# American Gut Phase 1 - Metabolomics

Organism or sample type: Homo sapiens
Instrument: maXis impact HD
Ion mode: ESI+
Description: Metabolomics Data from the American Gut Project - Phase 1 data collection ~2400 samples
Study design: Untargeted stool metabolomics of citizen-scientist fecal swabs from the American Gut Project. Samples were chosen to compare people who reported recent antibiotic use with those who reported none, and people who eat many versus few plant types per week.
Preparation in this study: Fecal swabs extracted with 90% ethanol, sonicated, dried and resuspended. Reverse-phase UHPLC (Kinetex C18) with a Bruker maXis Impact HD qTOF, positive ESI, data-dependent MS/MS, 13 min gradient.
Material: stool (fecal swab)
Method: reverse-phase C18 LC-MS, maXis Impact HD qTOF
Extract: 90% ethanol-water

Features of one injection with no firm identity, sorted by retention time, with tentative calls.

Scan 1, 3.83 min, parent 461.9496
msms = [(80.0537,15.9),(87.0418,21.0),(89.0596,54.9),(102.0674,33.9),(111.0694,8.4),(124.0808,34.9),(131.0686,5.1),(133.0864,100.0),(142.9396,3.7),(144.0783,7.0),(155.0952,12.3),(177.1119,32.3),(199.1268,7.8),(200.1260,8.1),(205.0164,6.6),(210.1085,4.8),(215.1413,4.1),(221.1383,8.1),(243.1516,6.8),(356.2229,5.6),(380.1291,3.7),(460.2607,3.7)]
Small ions: 133.0864 C6H13O3+, 89.0596 C4H9O2+. Commonly read as 133.0864 (polyethylene glycol unit), 89.0596 (polyethylene glycol unit), though other structures fit.

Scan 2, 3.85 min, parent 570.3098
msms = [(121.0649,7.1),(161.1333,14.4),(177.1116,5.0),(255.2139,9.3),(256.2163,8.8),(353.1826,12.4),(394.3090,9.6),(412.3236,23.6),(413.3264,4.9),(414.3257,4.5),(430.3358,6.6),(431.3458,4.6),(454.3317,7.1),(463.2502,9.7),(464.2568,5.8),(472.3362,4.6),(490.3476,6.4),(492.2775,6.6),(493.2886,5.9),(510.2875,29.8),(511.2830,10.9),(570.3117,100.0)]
Likely formula C29H47NO8S ([M+H]+, ion C29H48NO8S+). Likely class: Steroids and steroid derivatives. (p = 0.90).
Annotated peaks: m/z 121.0649 C8H9O+; m/z 255.2139 C16H31S+; m/z 353.1826 C18H27NO6+•; m/z 394.3090 C27H40NO+; m/z 454.3317 C26H48NO3S+; m/z 463.2502 C26H39O5S+; m/z 464.2568 C26H40O5S+•; m/z 492.2775 C27H42NO5S+ (loss of C2H6O3); m/z 510.2875 C27H44NO6S+ (loss of C2H4O2); m/z 570.3117 C29H48NO8S+ (precursor)

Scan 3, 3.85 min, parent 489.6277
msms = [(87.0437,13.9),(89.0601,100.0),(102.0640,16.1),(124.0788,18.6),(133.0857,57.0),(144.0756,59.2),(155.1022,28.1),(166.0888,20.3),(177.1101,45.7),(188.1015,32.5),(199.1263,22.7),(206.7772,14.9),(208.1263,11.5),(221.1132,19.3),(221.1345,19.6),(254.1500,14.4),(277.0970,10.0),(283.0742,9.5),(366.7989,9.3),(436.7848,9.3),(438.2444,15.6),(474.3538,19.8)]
Small ions: 144.0756 C5H10N3O2+, 89.0601 C4H9O2+, 87.0437 C4H7O2+. Commonly read as 89.0601 (polyethylene glycol unit), though other structures fit.

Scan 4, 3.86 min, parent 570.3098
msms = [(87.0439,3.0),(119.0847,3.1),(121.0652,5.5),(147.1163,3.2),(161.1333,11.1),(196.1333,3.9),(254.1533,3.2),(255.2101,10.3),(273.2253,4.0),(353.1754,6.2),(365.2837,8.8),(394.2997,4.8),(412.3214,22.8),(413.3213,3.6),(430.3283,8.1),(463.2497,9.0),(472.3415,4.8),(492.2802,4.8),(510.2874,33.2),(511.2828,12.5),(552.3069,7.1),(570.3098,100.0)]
Likely formula C29H47NO8S ([M+H]+, ion C29H48NO8S+). Likely class: Steroids and steroid derivatives. A better scan would help confirm this. (p = 0.88).
Annotated peaks: m/z 87.0439 C4H7O2+; m/z 119.0847 C9H11+; m/z 121.0652 C8H9O+; m/z 147.1163 C11H15+; m/z 196.1333 C11H18NO2+; m/z 254.1533 C17H20NO+; m/z 255.2101 C19H27+; m/z 273.2253 C16H33OS+; m/z 353.1754 C19H29O4S+; m/z 365.2837 C26H37O+; m/z 463.2497 C26H39O5S+; m/z 472.3415 C29H46NO4+ (loss of H2O4S); m/z 510.2874 C27H44NO6S+ (loss of C2H4O2); m/z 570.3098 C29H48NO8S+ (precursor)

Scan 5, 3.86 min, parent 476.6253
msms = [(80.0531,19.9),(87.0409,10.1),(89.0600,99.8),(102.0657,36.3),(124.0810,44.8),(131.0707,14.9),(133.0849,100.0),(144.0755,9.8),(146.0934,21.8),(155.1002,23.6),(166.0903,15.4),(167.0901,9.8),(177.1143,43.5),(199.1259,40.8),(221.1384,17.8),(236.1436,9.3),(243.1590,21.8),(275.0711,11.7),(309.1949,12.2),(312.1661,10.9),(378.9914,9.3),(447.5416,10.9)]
Small ions: 144.0755 C5H10N3O2+, 131.0707 C6H11O3+, 102.0657 C3H8N3O+, 89.0600 C4H9O2+. Commonly read as 89.0600 (polyethylene glycol unit), though other structures fit.

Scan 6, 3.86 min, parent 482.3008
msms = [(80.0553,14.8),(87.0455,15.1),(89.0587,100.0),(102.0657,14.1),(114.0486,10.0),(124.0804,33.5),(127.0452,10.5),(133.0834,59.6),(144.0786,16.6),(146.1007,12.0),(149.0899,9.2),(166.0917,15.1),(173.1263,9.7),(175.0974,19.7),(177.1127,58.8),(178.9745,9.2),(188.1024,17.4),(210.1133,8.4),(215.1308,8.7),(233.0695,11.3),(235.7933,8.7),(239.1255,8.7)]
Small ions: 102.0657 C3H8N3O+, 89.0587 C4H9O2+. Commonly read as 89.0587 (polyethylene glycol unit), though other structures fit.

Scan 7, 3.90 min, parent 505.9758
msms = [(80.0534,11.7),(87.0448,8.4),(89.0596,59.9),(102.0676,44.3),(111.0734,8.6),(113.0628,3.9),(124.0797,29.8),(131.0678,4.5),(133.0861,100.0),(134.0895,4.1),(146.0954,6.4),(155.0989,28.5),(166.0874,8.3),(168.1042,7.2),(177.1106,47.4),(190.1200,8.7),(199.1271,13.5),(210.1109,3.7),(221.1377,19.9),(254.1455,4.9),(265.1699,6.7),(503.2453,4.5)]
Small ions: 146.0954 C10H12N+, 133.0861 C6H13O3+, 89.0596 C4H9O2+, 87.0448 C4H7O2+. Commonly read as 133.0861 (polyethylene glycol unit), 89.0596 (polyethylene glycol unit), though other structures fit.

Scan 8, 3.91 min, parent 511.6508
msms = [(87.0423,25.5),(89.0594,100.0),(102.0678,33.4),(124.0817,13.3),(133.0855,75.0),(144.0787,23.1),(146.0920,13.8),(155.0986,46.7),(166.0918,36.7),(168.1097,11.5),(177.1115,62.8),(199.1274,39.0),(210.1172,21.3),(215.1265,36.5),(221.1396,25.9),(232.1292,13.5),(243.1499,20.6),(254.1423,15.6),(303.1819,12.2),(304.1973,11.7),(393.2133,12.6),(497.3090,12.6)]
Small ions: 89.0594 C4H9O2+. Commonly read as 89.0594 (polyethylene glycol unit), though other structures fit.
